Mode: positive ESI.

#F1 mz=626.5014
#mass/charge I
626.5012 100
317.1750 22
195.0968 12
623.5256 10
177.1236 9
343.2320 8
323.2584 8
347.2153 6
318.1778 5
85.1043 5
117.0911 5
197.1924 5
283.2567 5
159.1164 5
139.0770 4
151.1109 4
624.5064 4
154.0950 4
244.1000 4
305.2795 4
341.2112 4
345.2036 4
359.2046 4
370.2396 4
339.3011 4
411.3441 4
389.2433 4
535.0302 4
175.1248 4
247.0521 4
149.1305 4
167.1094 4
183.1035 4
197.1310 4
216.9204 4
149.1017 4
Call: By mass alone: 159.1164 C12H15+, 117.0911 C6H13O2+. RT 695 s.

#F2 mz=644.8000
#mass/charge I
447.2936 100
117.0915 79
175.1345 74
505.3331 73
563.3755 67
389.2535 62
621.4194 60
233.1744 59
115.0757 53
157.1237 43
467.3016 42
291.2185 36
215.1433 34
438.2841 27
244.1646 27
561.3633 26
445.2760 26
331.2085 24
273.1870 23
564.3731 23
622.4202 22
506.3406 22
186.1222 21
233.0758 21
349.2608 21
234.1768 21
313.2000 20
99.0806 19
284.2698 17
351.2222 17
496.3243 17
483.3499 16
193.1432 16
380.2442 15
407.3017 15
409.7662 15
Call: By mass alone: 115.0757 C6H11O2+, 99.0806 C6H11O+. RT 697 s.

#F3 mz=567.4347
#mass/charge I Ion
283.1659 100 C17H24NaO2+
567.4360 42 precursor
284.1729 25 C17H25NaO2+•
282.2797 13
255.2314 8 C16H31O2+
433.3626 7 C26H50NaO3+
107.0979 6
133.0999 6 C10H13+
299.3133 6
564.5117 6
142.0807 5
506.2925 5
310.3101 5
311.1897 5
184.8932 5
216.1074 5
342.8957 5
158.9610 5
312.2006 5
327.1873 5
366.1316 5
151.1149 5
311.9961 4
264.2607 4
307.2633 4 C20H35O2+
315.2950 4
226.9489 4
283.2942 4
564.5591 4
161.1622 4
Call: Ion formula probably C35H60NaO4+. Another ion of the same compound would help confirm this. RT 704 s.

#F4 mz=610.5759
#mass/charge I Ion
283.2638 100 C18H35O2+
309.2787 37 C20H37O2+
284.2686 23
610.5812 19 precursor
607.5342 11
255.2231 11
311.2927 10 C20H39O2+
256.2314 10
608.5356 10
353.2450 8
226.9452 8
167.1064 8 C10H15O2+
224.1997 7 C14H26NO+
127.1349 7
608.9275 7
327.1985 7
354.2409 7
214.1709 6
329.2069 6
159.1164 6 C12H15+
371.2396 6
203.1804 5
269.2472 5 C17H33O2+
205.0400 5
283.3096 5
107.0828 5
158.9604 5
345.2511 4
181.1216 4 C11H17O2+
423.8398 4
607.4651 4
369.3496 4
293.1542 4
183.1191 4
282.8627 4
195.1446 4
Call: Ion formula probably C38H76NO4+. RT 712 s.
Ranked candidates: bis(2-hexadecanoyloxyethyl)-dimethylazanium, CCCCCCCCCCCCCCCC(=O)OCC[N+](C)(C)CCOC(=O)CCCCCCCCCCCCCCC as [M]+: 0.29; 2-[(Z)-octadec-9-enoyl]oxyicosanoic acid, CCCCCCCCC=CCCCCCCCC(=O)OC(CCCCCCCCCCCCCCCCCC)C(=O)O as [M+NH4]+: 0.06; ethyl 12-[(Z)-octadec-9-enoyl]oxyoctadecanoate, CCCCCCCCC=CCCCCCCCC(=O)OC(CCCCCC)CCCCCCCCCCC(=O)OCC as [M+NH4]+: 0.04; ethyl (E)-18-octadecanoyloxyoctadec-9-enoate, CCCCCCCCCCCCCCCCCC(=O)OCCCCCCCCC=CCCCCCCCC(=O)OCC as [M+NH4]+: 0.03; something else: 0.58

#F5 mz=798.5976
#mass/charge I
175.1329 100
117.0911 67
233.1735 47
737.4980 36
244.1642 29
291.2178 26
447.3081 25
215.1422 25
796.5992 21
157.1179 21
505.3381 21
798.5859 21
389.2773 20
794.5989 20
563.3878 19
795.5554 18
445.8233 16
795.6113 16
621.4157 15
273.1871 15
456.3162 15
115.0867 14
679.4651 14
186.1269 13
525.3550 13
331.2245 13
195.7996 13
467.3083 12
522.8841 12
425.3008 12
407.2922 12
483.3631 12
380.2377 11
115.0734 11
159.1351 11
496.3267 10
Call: By mass alone: 117.0911 C6H13O2+, 115.0867 C5H11N2O+. RT 715 s.

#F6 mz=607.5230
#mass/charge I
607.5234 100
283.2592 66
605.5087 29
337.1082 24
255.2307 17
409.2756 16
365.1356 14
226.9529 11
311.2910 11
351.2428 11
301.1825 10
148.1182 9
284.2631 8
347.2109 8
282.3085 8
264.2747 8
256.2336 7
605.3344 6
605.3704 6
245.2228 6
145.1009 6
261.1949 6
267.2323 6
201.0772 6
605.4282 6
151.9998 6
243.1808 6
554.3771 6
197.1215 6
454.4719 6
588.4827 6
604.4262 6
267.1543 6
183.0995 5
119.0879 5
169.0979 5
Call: By mass alone: 145.1009 C11H13+. RT 718 s.

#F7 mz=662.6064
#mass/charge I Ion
309.2781 100 C20H37O2+
311.2926 23 C20H39O2+
310.2827 19
662.6046 18 precursor
447.2919 14
505.3300 13
117.0912 12 C6H13O2+
389.2521 12
564.3817 9
563.3774 8
312.2953 7
621.4172 7
175.1297 6
622.4264 6
233.1734 5 C12H25O4+
313.1945 4
267.1181 4
176.1369 4
467.3073 4
487.3316 3
612.4014 3
445.2739 3
367.2818 3
347.2187 3
291.2228 3
574.3799 3
438.2832 3
115.0990 3
197.1154 3
273.1820 3
331.2090 3
496.8369 3
371.2313 3
157.1234 3
165.0956 3
Call: [M]+ of C42H80NO4; a weak lead is dimethyl-bis[2-[(Z)-octadec-9-enoyl]oxyethyl]azanium, CCCCCCCCC=CCCCCCCCC(=O)OCC[N+](C)(C)CCOC(=O)CCCCCCCC=CCCCCCCCC or something close to it. RT 743 s.
Ranked candidates for C42H80NO4 [M]+: dimethyl-bis[2-[(Z)-octadec-9-enoyl]oxyethyl]azanium, CCCCCCCCC=CCCCCCCCC(=O)OCC[N+](C)(C)CCOC(=O)CCCCCCCC=CCCCCCCCC: 0.28; something else: 0.72

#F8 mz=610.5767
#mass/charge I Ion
283.2622 100 C18H35O2+
309.2785 31 C20H37O2+
610.5716 14 precursor
311.2897 13
284.2680 12
329.2094 8
355.0638 7
337.1129 6
267.1584 5
255.2276 4
175.0353 4
185.1348 4
312.3000 4
564.3925 3
607.5256 3
606.2895 3
566.5654 3
261.1896 3
607.3919 3
217.1891 3
338.1181 3
354.9887 3
356.0793 3
608.4135 3
107.0889 3
299.1597 3
418.9856 3
407.1998 3
203.1780 3
177.1660 3
209.1114 3
283.3352 3
329.1784 3
285.2609 3
409.3833 3
410.3832 3
Call: Ion formula probably C38H76NO4+. RT 744 s.
Ranked candidates for C38H76NO4 [M]+: bis(2-hexadecanoyloxyethyl)-dimethylazanium, CCCCCCCCCCCCCCCC(=O)OCC[N+](C)(C)CCOC(=O)CCCCCCCCCCCCCCC: 0.15; something else: 0.85

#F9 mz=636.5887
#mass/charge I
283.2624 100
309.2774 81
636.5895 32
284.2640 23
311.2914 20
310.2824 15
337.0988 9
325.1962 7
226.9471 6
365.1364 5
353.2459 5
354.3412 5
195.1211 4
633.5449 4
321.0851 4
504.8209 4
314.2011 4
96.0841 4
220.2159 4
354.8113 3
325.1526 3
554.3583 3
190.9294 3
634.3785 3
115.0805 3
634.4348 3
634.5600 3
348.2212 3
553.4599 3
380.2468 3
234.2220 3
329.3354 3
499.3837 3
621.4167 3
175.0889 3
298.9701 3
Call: Formula candidates: C40H78NO4+ (37% of fragment height). RT 759 s.

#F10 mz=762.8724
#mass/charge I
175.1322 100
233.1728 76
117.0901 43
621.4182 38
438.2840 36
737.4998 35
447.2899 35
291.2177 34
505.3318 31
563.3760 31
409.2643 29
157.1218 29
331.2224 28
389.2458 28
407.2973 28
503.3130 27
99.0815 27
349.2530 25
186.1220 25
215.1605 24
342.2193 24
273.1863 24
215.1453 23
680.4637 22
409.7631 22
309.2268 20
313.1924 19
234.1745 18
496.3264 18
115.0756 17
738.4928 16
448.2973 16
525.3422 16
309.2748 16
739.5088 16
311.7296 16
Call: By mass alone: 115.0756 C6H11O2+. RT 767 s.

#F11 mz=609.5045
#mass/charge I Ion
609.5065 100 precursor
283.2630 29 C18H35O2+
255.2315 5 C16H31O2+
311.2938 5 C20H39O2+
256.2350 4
284.2663 4
267.1487 4
607.5156 4
295.2060 3 C21H27O+
337.1065 3
365.1379 2
313.2900 2
179.1049 2
257.2381 2
135.1175 1
312.3076 1
469.0151 1
258.2402 1
352.2258 1
438.7901 1
307.2624 1 C20H35O2+
282.3267 1
207.0946 1
172.9928 1
309.2722 1
249.2212 1 C17H29O+
95.0851 1 C7H11+
389.3289 1
511.4249 1
295.3680 1
285.2810 1
190.0275 1
356.0227 1
447.9454 1
147.1143 1
410.3787 1
Call: Ion formula probably C37H69O6+. A better scan would help confirm this. RT 768 s.

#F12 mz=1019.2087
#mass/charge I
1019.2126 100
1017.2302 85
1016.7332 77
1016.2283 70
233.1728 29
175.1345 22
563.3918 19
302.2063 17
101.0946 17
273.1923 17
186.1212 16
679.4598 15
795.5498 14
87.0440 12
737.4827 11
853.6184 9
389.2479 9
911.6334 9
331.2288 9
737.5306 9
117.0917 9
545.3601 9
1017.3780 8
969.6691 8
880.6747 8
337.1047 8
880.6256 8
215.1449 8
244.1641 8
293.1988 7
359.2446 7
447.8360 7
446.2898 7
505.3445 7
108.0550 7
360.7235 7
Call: By mass alone: 108.0550 C5H6N3+, 87.0440 C4H7O2+. RT 770 s.

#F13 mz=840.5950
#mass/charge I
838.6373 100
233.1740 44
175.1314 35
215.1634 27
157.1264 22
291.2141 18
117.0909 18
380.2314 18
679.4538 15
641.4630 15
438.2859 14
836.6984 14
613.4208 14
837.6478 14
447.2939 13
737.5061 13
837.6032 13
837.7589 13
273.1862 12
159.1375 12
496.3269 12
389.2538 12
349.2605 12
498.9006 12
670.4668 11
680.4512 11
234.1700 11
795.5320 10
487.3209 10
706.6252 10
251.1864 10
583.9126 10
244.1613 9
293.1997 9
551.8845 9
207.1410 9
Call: By mass alone: 159.1375 C9H19O2+, 117.0909 C6H13O2+. RT 773 s.

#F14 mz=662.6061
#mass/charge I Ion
309.2775 100 C20H37O2+
311.2912 40
662.6091 21 precursor
310.2766 17
379.2609 10
312.2948 4
121.1004 4
149.1327 4
195.1238 4
331.2144 4
93.0724 4
233.0305 3
380.2747 3
660.6155 3
641.9183 3
438.8023 3
173.0809 3
281.2390 3
135.1169 3
307.1134 3
496.8155 3
402.2785 3
177.1235 3
161.1384 3
291.2661 3
495.2643 3
151.1092 3
195.9803 3
157.0995 3
258.1978 3
606.4567 3
127.1078 2
458.8033 2
137.0957 2
383.8326 2
193.1931 2
Call: Ion formula probably C42H80NO4+. RT 774 s.
Ranked candidates for C42H80NO4 [M]+: dimethyl-bis[2-[(Z)-octadec-9-enoyl]oxyethyl]azanium, CCCCCCCCC=CCCCCCCCC(=O)OCC[N+](C)(C)CCOC(=O)CCCCCCCC=CCCCCCCCC: 0.05; something else: 0.95

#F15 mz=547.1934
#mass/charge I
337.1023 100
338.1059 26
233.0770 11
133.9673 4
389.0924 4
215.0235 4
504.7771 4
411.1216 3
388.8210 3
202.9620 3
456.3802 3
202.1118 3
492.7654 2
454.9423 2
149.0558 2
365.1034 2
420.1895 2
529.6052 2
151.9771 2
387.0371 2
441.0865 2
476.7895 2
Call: Formula candidates: C23H35N2O11S+ (76% of fragment height). RT 819 s.

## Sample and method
Source: Homo sapiens
MS platform: maXis
Study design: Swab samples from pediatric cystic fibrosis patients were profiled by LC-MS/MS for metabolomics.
Clinical group: pediatric cystic fibrosis
Method: maXis LC-MS/MS
Title: Pediatric CF samples
Tags: Cystic fibrosis, pediatric
